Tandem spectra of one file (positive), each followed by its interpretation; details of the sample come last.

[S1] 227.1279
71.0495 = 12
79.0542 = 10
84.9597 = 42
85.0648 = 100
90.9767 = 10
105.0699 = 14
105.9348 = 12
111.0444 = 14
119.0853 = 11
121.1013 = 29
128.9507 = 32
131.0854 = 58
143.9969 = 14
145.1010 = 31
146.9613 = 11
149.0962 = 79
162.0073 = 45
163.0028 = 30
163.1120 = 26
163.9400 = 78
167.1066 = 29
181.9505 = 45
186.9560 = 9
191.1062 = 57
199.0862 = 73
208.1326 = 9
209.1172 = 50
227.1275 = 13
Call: C12H19O4+; most likely C12H18O4 as [M+H]+. No structure assigned. Retention 2.5 min.
Annotated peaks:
  227.1275 C12H19O4+ (precursor)
  209.1172 C12H17O3+
  191.1062 C12H15O2+
  167.1066 C10H15O2+
  163.1120 C11H15O+
  149.0962 C10H13O+
  145.1010 C11H13+
  131.0854 C10H11+
  121.1013 C9H13+
  119.0853 C9H11+
  111.0444 C6H7O2+
  105.0699 C8H9+
  85.0648 C5H9O+
  79.0542 C6H7+
  71.0495 C4H7O+
Structure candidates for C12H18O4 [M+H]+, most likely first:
  12-hydroxyjasmonic acid, O=C(O)CC1CCC(=O)C1CC=CCCO, p=7%
  5-[2-(5-acetyloxolan-2-yl)ethyl]oxolan-2-one, CC(=O)C1CCC(CCC2CCC(=O)O2)O1, p=5%
  not listed, p=88%

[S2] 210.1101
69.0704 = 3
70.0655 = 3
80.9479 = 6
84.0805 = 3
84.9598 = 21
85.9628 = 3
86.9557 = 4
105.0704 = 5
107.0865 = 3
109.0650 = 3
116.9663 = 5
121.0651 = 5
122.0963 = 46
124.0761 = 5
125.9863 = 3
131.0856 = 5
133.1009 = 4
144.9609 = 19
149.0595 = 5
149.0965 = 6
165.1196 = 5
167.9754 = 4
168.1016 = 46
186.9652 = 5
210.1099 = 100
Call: Fragments with one fitting formula: 84.0805 C5H10N+, 70.0655 C4H8N+, 69.0704 C5H9+. Retention 2.6 min.

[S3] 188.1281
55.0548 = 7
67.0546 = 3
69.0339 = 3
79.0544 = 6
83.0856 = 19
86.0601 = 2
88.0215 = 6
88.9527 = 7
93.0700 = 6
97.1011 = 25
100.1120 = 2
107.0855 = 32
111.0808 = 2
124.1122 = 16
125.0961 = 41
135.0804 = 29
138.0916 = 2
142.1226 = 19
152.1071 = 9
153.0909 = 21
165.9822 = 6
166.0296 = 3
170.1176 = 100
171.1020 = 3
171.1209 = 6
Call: [M+H]+ of C9H17NO3; best candidate, uncertain: 9-amino-9-oxononanoic acid, NC(=O)CCCCCCCC(=O)O. Class: Fatty Acyls. Retention 2.6 min.
Annotated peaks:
  170.1176 C9H16NO2+
  153.0909 C9H13O2+
  152.1071 C9H14NO+
  142.1226 C8H16NO+
  135.0804 C9H11O+
  125.0961 C8H13O+
  124.1122 C8H14N+
  107.0855 C8H11+
  97.1011 C7H13+
  93.0700 C7H9+
  83.0856 C6H11+
  79.0544 C6H7+
  55.0548 C4H7+
Structure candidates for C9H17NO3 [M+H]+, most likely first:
  9-amino-9-oxononanoic acid, NC(=O)CCCCCCCC(=O)O, p=52%
  8-amino-7-oxononanoic acid, CC(N)C(=O)CCCCCC(=O)O, p=7%
  8-amino-2-methyl-8-oxooctanoic acid, CC(CCCCCC(N)=O)C(=O)O, p=5%
  not listed, p=36%

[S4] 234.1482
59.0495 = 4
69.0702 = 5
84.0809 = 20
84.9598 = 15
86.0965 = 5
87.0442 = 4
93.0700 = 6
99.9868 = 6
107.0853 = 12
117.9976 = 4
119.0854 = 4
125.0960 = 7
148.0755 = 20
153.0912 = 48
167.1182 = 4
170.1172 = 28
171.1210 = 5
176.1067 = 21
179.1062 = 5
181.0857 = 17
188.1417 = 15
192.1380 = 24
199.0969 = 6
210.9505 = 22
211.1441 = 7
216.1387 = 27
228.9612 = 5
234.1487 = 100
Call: Ion formula probably C14H20NO2+. Retention 2.6 min.
Annotated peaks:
  234.1487 C14H20NO2+ (precursor)
  216.1387 C14H18NO+
  192.1380 C12H18NO+
  179.1062 C11H15O2+
  176.1067 C11H14NO+
  170.1172 C9H16NO2+
  153.0912 C9H13O2+
  148.0755 C9H10NO+
  125.0960 C8H13O+
  119.0854 C9H11+
  107.0853 C8H11+
  93.0700 C7H9+
  87.0442 C4H7O2+
  86.0965 C5H12N+
  84.0809 C5H10N+
  69.0702 C5H9+
  59.0495 C3H7O+

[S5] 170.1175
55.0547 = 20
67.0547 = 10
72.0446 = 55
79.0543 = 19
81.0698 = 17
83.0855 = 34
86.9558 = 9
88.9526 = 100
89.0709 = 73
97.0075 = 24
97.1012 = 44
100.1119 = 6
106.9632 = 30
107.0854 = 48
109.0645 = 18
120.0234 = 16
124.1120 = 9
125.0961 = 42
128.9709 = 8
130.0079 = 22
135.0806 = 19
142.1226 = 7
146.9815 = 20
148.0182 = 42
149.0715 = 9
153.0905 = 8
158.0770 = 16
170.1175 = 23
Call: Composition C9H16NO2+; not identified further. Retention 2.6 min.

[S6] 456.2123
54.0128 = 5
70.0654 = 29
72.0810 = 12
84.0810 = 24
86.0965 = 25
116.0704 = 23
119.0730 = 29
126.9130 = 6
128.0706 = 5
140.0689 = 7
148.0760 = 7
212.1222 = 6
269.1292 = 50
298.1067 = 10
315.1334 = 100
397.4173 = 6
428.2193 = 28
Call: Tentatively Renieramide, CC(C)CC1NC(=O)C(N)Cc2ccc(O)c(c2)Oc2ccc(cc2)CC(C(=O)O)NC1=O or a related isomer (C24H29N3O6, [M+H]+). Class: Carboxylic acids and derivatives. Retention 2.6 min.
Annotated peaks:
  428.2193 C23H30N3O5+
  315.1334 C17H19N2O4+
  298.1067 C17H16NO4+
  269.1292 C16H17N2O2+
  148.0760 C9H10NO+
  128.0706 C6H10NO2+
  119.0730 C8H9N+•
  116.0704 C5H10NO2+
  86.0965 C5H12N+
  84.0810 C5H10N+
  72.0810 C4H10N+
  70.0654 C4H8N+
Structure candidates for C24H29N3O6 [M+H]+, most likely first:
  Renieramide, CC(C)CC1NC(=O)C(N)Cc2ccc(O)c(c2)Oc2ccc(cc2)CC(C(=O)O)NC1=O, p=41%
  CCC(C)C1NC(=O)C(N)Cc2ccc(O)c(c2)Oc2ccc(cc2)CC(C(=O)O)NC1=O (in silico), p=3%
  not listed, p=56%

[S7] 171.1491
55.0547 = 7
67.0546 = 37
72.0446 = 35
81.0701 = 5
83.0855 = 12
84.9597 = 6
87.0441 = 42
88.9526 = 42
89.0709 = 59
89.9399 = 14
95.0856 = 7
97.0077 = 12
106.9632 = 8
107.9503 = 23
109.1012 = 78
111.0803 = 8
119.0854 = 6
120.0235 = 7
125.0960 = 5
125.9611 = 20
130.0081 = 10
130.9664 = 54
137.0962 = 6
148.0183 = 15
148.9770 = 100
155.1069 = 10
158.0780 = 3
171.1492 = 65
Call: Ion formula probably C9H19N2O+. A better scan would help confirm this. Some main peaks are unassigned, so the spectrum may be mixed. Retention 2.6 min.

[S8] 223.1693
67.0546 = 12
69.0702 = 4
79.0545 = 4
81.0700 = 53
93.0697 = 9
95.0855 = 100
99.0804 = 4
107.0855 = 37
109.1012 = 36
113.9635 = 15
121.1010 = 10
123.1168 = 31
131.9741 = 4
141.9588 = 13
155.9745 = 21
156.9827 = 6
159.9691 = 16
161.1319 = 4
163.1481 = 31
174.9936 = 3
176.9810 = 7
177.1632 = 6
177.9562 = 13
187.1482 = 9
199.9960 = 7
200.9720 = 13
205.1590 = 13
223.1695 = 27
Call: C14H23O2+; most likely C14H22O2 as [M+H]+. No structure assigned. Retention 2.6 min.
Annotated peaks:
  223.1695 C14H23O2+ (precursor)
  205.1590 C14H21O+
  187.1482 C14H19+
  177.1632 C13H21+
  163.1481 C12H19+
  161.1319 C12H17+
  123.1168 C9H15+
  121.1010 C9H13+
  109.1012 C8H13+
  107.0855 C8H11+
  95.0855 C7H11+
  93.0697 C7H9+
  81.0700 C6H9+
  67.0546 C5H7+

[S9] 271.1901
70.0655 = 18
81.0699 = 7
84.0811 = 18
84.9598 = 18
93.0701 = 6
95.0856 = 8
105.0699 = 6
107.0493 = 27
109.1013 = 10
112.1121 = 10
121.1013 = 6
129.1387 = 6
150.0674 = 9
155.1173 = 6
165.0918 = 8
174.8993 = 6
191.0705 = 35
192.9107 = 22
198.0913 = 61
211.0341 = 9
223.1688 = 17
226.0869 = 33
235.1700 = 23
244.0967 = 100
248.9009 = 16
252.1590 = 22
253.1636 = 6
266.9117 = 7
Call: Mass differences fit 2 H2O to 235.1700. Fragments with one fitting formula: 129.1387 C7H17N2+, 121.1013 C9H13+, 112.1121 C7H14N+, 109.1013 C8H13+, 95.0856 C7H11+, 93.0701 C7H9+, 84.0811 C5H10N+, 81.0699 C6H9+, 70.0655 C4H8N+. Retention 2.6 min.

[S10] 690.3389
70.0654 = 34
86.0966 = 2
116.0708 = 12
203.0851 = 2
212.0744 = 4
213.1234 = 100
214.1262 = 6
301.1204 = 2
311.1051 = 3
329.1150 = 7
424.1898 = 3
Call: C30H52N5O11S+; most likely C30H51N5O11S as [M+H]+. No structure assigned. Retention 2.6 min.
Annotated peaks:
  213.1234 C10H17N2O3+
  116.0708 C5H10NO2+
  70.0654 C4H8N+
Structure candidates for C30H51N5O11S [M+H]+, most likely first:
  CSCCC(NCC(=O)C(O)C(O)C(O)CO)C(=O)NC(C)C(=O)NC(CC(C)C)C(=O)N1CCCC1C(=O)N1CCCC1C(=O)O (in silico), p=20%
  not listed, p=80%

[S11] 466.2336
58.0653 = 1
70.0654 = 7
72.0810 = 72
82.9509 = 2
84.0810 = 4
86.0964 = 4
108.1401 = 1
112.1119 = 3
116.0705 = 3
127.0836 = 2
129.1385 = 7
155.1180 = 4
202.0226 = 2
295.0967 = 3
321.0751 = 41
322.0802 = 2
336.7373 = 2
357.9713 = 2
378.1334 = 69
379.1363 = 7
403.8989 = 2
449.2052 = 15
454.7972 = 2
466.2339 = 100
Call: Candidate ion formulas, none certain: C26H32N3O5+ (78% of fragment height). Assuming C26H32N3O5+: assigned ions: 449.2052 C26H29N2O5+, 378.1334 C22H20NO5+, 321.0751 C19H13O5+, 295.0967 C18H15O4+, 155.1180 C8H15N2O+, 129.1385 C7H17N2+, 116.0705 C5H10NO2+, 86.0964 C5H12N+, 84.0810 C5H10N+, 72.0810 C4H10N+, 70.0654 C4H8N+. Retention 2.6 min.

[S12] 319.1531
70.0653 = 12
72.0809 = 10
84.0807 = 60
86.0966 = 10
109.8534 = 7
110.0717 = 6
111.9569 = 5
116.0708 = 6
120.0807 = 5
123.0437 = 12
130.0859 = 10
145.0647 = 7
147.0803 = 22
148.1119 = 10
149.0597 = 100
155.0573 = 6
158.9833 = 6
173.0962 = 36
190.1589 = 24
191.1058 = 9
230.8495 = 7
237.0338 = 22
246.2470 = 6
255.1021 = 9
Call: Mass differences fit C6H10O4 to 173.0962. Fragments with one fitting formula: 148.1119 C10H14N+, 120.0807 C8H10N+, 116.0708 C5H10NO2+, 86.0966 C5H12N+, 84.0807 C5H10N+, 72.0809 C4H10N+, 70.0653 C4H8N+. Retention 2.6 min.

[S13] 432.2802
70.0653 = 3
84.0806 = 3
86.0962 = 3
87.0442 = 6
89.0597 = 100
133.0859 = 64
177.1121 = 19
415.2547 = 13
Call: [M+NH4]+ of C18H38O10, probably Nonaethylene glycol, OCCOCCOCCOCCOCCOCCOCCOCCOCCO. Class: Organooxygen compounds. Retention 2.6 min.
Annotated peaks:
  415.2547 C18H39O10+
  177.1121 C8H17O4+
  133.0859 C6H13O3+
  89.0597 C4H9O2+
  87.0442 C4H7O2+
Structure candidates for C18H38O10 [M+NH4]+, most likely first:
  Nonaethylene glycol, OCCOCCOCCOCCOCCOCCOCCOCCOCCO, p=88%
  not listed, p=12%

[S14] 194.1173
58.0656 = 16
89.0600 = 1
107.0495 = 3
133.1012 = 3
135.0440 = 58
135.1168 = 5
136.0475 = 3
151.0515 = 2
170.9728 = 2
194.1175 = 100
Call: [M]+ of C11H16NO2; best candidate, uncertain: (4-carboxyphenyl)methyl-trimethylazanium, C[N+](C)(C)Cc1ccc(C(=O)O)cc1. Retention 2.7 min.
Annotated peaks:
  194.1175 C11H16NO2+ (precursor)
  135.1168 C10H15+
  135.0440 C8H7O2+
  133.1012 C10H13+
  107.0495 C7H7O+
  58.0656 C3H8N+
Structure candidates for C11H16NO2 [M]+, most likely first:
  (4-carboxyphenyl)methyl-trimethylazanium, C[N+](C)(C)Cc1ccc(C(=O)O)cc1, p=56%
  (3-carboxyphenyl)methyl-trimethylazanium, C[N+](C)(C)Cc1cccc(C(=O)O)c1, p=6%
  not listed, p=38%

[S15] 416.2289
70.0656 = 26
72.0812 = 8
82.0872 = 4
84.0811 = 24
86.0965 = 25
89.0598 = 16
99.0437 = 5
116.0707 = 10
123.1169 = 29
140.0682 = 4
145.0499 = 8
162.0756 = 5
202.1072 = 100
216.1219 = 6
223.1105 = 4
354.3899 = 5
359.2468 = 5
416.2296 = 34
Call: C20H34NO8+; most likely C20H33NO8 as [M+H]+. No structure assigned. A better scan would help confirm this. Retention 2.7 min.
Annotated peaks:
  416.2296 C20H34NO8+ (precursor)
  202.1072 C9H16NO4+
  162.0756 C6H12NO4+
  145.0499 C6H9O4+
  123.1169 C9H15+
  116.0707 C5H10NO2+
  99.0437 C5H7O2+
  89.0598 C4H9O2+
  86.0965 C5H12N+
  84.0811 C5H10N+
  72.0812 C4H10N+
  70.0656 C4H8N+

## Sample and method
Sample origin: Mus musculus
Instrument: Q Exactive
Preparation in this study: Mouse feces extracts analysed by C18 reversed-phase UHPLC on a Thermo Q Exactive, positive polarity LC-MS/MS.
Medium: normal chow diet
Genotype: Fpr1 knockout
Material: feces
Study: SEED - Fpr1
Accession: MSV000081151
